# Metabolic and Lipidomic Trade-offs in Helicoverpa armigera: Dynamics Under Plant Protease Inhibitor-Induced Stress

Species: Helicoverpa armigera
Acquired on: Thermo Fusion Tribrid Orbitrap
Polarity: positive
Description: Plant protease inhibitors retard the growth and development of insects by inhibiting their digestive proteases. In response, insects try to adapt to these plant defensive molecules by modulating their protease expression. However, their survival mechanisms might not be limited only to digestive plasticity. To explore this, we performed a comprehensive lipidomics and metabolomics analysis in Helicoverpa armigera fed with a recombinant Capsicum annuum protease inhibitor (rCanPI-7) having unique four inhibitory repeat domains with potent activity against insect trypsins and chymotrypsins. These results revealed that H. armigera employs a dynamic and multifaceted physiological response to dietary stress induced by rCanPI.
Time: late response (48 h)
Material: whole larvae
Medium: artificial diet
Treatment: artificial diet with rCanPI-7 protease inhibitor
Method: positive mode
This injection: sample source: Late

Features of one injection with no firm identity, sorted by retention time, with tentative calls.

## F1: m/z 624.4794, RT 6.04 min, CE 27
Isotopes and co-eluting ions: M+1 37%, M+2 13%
277.2142 100 C18H29O2+
151.1108 28 C10H15O+
161.1314 23 C12H17+
295.2247 22 C18H31O3+
95.0850 20 C7H11+
125.0954 19 C8H13O+
135.1160 18 C10H15+
189.1109 18 C9H17O4+
121.1004 18 C9H13+
93.0693 17 C7H9+
133.1003 17 C10H13+
81.0694 16 C6H9+
107.0850 16 C8H11+
139.1109 16 C9H15O+
99.0799 16 C6H11O+
149.1315 16 C11H17+
195.1366 15 C12H19O2+
147.1158 15 C11H15+
109.1006 15 C8H13+
259.2038 14 C18H27O+
97.1007 14 C7H13+
179.1418 13 C12H19O+
-> Ion formula probably C36H66NO7+.

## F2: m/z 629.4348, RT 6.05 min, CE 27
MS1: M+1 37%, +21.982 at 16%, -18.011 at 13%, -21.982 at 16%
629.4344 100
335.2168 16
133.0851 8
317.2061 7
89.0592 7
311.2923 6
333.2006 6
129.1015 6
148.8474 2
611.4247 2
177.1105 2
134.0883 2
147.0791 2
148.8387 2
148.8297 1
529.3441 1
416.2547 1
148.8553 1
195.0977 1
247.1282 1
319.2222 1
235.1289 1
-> Formula candidates: C33H61N2O9+ (75% of fragment height). The first would be C33H60N2O9 as [M+H]+. Under C33H61N2O9+: assigned ions: 611.4247 C33H59N2O8+, 529.3441 C27H49N2O8+, 335.2168 C15H31N2O6+, 333.2006 C15H29N2O6+, 319.2222 C15H31N2O5+, 317.2061 C15H29N2O5+, 311.2923 C20H39O2+, 247.1282 C10H19N2O5+, 235.1289 C9H19N2O5+, 147.0791 C10H11O+, 129.1015 C6H13N2O+.

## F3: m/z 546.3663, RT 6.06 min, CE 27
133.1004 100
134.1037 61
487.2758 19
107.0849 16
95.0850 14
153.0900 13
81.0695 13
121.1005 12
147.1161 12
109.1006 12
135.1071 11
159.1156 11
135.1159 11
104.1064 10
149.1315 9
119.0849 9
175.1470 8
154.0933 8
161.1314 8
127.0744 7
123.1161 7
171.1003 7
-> Small ions: 161.1314 C12H17+, 159.1156 C12H15+, 149.1315 C11H17+, 147.1161 C11H15+, 135.1159 C10H15+, 133.1004 C10H13+, 123.1161 C9H15+, 121.1005 C9H13+, 119.0849 C9H11+, 109.1006 C8H13+, 107.0849 C8H11+, 104.1064 C5H14NO+, 95.0850 C7H11+, 81.0695 C6H9+. The spectrum may be mixed.

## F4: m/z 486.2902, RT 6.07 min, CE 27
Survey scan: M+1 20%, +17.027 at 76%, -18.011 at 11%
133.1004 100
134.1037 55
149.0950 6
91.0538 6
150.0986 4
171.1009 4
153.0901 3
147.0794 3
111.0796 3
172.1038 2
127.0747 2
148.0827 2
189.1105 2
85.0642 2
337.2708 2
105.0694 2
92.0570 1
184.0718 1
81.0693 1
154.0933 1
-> Small ions: 133.1004 C10H13+, 91.0538 C7H7+.

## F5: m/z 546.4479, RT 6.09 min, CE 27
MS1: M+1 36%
133.1004 100 C10H13+
134.1037 62
487.2762 22
107.0850 16 C8H11+
95.0850 16 C7H11+
81.0695 13 C6H9+
121.1005 13 C9H13+
153.0902 13 C9H13O2+
109.1007 12 C8H13+
147.1160 12 C11H15+
135.1160 12 C10H15+
105.0692 11 C8H9+
93.0693 10 C7H9+
149.1316 10 C11H17+
135.1069 9
175.1470 9 C13H19+
104.1064 9
159.1161 9 C12H15+
119.0849 8 C9H11+
214.1505 8
161.1314 8 C12H17+
173.1316 8 C13H17+
-> Ion formula probably C34H60NO4+.

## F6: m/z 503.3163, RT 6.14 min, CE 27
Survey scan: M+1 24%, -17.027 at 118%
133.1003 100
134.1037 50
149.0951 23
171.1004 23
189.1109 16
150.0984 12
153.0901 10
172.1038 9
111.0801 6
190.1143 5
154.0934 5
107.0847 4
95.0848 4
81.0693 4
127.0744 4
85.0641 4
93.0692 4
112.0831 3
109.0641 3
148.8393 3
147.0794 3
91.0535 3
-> Likely CCCc1ccc(C2OC(C(O)CO)C3OC(c4ccc(CCC)cc4)OC(CCC)C3O2)cc1 (C29H40O6, [M+NH4]+). Likely class: Benzene and substituted derivatives. The selected precursor is its M+1 isotope peak.

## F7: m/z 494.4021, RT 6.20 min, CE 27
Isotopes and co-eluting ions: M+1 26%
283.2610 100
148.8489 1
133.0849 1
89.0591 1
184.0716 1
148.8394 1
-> Composition C26H56NO7+; not identified further. Much of the strong signal is not assigned to this ion.

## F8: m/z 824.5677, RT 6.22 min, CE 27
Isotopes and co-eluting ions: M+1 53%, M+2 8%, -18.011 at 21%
227.1989 100 C14H27O2+
171.1367 99 C10H19O2+
309.2765 33 C20H37O2+
184.0718 10
199.1675 7 C12H23O2+
407.4781 3
133.0850 3
817.3364 3
155.0693 3
180.2313 3
455.0097 3
507.7420 3
367.8206 2
-> Ion formula probably C42H82NO14+.
Possible structures for C42H78O14 [M+NH4]+ (probability): CCCCCCCCC=CCCCCCCCC(=O)OCCOCCOCCOCCOCCOCCOCCOCCOCCOC(=O)CCCCC(=O)O (in silico): 16%; other: 84%

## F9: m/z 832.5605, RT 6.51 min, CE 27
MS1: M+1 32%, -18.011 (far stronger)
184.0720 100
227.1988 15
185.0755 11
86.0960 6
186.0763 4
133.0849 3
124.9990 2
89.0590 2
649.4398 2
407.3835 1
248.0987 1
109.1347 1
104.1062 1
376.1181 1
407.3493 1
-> Ion formula probably C44H81NO11P+. The selected precursor is its M+2 isotope peak.

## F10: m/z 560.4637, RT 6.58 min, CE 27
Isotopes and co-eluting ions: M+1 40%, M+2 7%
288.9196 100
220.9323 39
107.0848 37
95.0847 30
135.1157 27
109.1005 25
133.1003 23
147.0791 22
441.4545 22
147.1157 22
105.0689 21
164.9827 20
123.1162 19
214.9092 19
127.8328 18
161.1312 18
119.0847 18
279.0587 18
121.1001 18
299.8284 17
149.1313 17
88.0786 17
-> Small ions: 161.1312 C12H17+, 149.1313 C11H17+, 147.1157 C11H15+, 135.1157 C10H15+, 133.1003 C10H13+, 123.1162 C9H15+, 121.1001 C9H13+, 119.0847 C9H11+, 109.1005 C8H13+, 107.0848 C8H11+, 105.0689 C8H9+, 95.0847 C7H11+.

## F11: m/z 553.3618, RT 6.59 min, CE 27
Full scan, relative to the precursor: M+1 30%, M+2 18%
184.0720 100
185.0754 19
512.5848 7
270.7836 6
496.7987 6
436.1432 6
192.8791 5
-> Formula candidates: C26H54N2O8P+ (54% of fragment height).

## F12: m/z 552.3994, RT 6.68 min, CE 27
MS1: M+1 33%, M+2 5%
184.0721 100 C5H15NO4P+
86.0960 2
552.3989 2 C28H59NO7P+ precursor
534.3889 2
-> Likely the lipid LPC 20:0 or its isomer PC O-20:0 (C28H58NO7P, [M+H]+).

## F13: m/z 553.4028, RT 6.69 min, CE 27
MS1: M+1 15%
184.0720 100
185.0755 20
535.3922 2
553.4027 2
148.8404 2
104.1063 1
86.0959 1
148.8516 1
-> Likely the lipid LPC 20:0 or its isomer PC O-20:0 (C28H58NO7P, [M+H]+). The selected precursor is its M+1 isotope peak.

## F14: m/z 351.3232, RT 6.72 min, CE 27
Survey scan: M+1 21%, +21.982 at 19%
95.0850 100 C7H11+
109.1007 98 C8H13+
81.0696 56 C6H9+
85.0645 52 C5H9O+
123.1163 50 C9H15+
137.1319 26 C10H17+
227.2000 21 C14H27O2+
135.1163 20 C10H15+
164.1363 19
270.0490 18
191.1783 17 C14H23+
113.0957 17 C7H13O+
289.2820 16
-> Ion formula probably C23H43O2+.

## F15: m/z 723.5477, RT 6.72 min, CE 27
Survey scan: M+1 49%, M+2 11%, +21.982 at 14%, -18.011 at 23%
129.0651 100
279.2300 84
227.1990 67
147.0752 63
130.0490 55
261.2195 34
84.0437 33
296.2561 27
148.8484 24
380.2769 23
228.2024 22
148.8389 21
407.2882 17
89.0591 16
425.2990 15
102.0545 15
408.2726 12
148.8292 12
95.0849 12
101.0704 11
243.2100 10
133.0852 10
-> Small ions: 147.0752 C5H11N2O3+, 130.0490 C5H8NO3+, 129.0651 C5H9N2O2+, 102.0545 C4H8NO2+, 101.0704 C4H9N2O+, 95.0849 C7H11+, 89.0591 C4H9O2+, 84.0437 C4H6NO+. Commonly read as 89.0591 (polyethylene glycol unit), 84.0437 (glutamate or glutamine fragment), though other structures fit.

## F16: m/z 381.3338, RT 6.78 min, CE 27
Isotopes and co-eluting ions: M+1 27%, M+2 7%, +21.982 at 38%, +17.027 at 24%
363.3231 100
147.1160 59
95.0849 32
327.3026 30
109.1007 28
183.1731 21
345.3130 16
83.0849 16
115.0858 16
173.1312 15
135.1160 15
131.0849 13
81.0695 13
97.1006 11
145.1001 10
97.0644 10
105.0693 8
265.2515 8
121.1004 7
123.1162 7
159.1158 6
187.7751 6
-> Formula candidates: C20H41N6O+ (89% of fragment height). The first would be C20H40N6O as [M+H]+. Under C20H41N6O+: main product ions: 363.3231 C20H39N6+, 183.1731 C12H23O+, 173.1312 C13H17+, 159.1158 C12H15+, 147.1160 C11H15+, 145.1001 C11H13+, 135.1160 C10H15+, 131.0849 C10H11+, 123.1162 C9H15+, 121.1004 C9H13+, 115.0858 C5H11N2O+, 109.1007 C8H13+, 105.0693 C8H9+, 97.1006 C7H13+, 97.0644 C6H9O+, 95.0849 C7H11+, 83.0849 C6H11+, 81.0695 C6H9+.

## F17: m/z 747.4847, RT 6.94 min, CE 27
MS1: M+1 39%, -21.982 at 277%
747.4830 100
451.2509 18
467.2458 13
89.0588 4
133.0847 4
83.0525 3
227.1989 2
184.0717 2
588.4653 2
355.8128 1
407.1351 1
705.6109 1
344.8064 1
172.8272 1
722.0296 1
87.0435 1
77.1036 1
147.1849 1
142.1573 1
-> Small ions: 142.1573 C9H20N+, 89.0588 C4H9O2+, 87.0435 C4H7O2+. Commonly read as 89.0588 (polyethylene glycol unit), though other structures fit.

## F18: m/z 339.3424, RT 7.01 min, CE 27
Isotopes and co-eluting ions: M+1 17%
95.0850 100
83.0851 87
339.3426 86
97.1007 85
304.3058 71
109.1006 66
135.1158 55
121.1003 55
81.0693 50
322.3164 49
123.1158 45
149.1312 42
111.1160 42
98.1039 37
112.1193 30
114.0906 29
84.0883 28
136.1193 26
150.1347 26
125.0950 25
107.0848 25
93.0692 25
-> Small ions: 135.1158 C10H15+, 123.1158 C9H15+, 121.1003 C9H13+, 111.1160 C8H15+, 109.1006 C8H13+, 107.0848 C8H11+, 97.1007 C7H13+, 95.0850 C7H11+, 93.0692 C7H9+, 83.0851 C6H11+, 81.0693 C6H9+.

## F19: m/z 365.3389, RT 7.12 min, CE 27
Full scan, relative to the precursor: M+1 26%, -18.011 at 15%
95.0851 100 C7H11+
109.1006 68 C8H13+
147.1159 58 C11H15+
81.0695 57 C6H9+
175.1470 54 C13H19+
121.1005 49 C9H13+
111.0798 44 C7H11O+
161.1315 44 C12H17+
149.1315 39 C11H17+
93.0694 37 C7H9+
133.1005 36 C10H13+
329.3180 35 C24H41+ loss of 2 H2O
107.0849 34 C8H11+
97.1007 26 C7H13+
125.0953 25 C8H13O+
83.0851 23 C6H11+
135.1161 22 C10H15+
85.1007 20 C6H13+
123.1161 18 C9H15+
119.0848 17 C9H11+
183.1731 15 C12H23O+
105.0693 13 C8H9+
-> Composition C24H45O2+; not identified further.

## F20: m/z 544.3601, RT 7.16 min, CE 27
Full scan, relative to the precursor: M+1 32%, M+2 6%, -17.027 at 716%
133.1003 100 C10H13+
485.2607 20
146.9808 16
153.0900 14 C9H13O2+
171.1004 12 C9H15O3+
213.1470 10 C12H21O3+
339.2861 9 C21H39O3+
127.0745 6 C7H11O2+
231.1575 6 C12H23O4+
147.0793 5 C10H11O+
111.0800 5 C7H11O+
85.0644 4 C5H9O+
149.0953 4 C10H13O+
91.0537 4
104.1061 3
86.0957 3
103.0381 2
135.0793 2
85.0277 2
125.0951 2
148.1109 2
107.0848 2
-> Ion formula probably C32H50NO6+.

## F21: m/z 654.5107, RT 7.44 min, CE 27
311.2921 100 C20H39O2+
89.0592 7
133.0851 6
581.2388 4
148.8400 3
637.3001 3
148.8501 2
311.2711 2
148.8597 2
130.0486 2
148.8311 2
129.0650 1
109.1006 1
506.2574 1
275.3017 1
-> [M+NH4]+ of C34H68O10; a weak lead is CCCCCCCCCCCCCCCCCC(=O)OCCOCCOCCOCCOCCOCCOCCOCCO or something close to it. Likely class: Fatty Acyls. The spectrum may be mixed.
Possible structures for C34H68O10 [M+NH4]+ (probability): CCCCCCCCCCCCCCCCCC(=O)OCCOCCOCCOCCOCCOCCOCCOCCO: 66%; CC(C)CCCCCCCCCCCCCCC(=O)OCCOCCOCCOCCOCCOCCOCCOCCO: 4%; other: 30%

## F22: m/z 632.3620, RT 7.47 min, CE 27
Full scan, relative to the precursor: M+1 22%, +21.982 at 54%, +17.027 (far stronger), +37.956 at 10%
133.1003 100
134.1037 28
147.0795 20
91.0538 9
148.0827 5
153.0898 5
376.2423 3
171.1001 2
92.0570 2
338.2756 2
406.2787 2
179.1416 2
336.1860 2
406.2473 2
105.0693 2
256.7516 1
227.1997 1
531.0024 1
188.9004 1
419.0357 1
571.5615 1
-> Small ions: 133.1003 C10H13+, 91.0538 C7H7+.
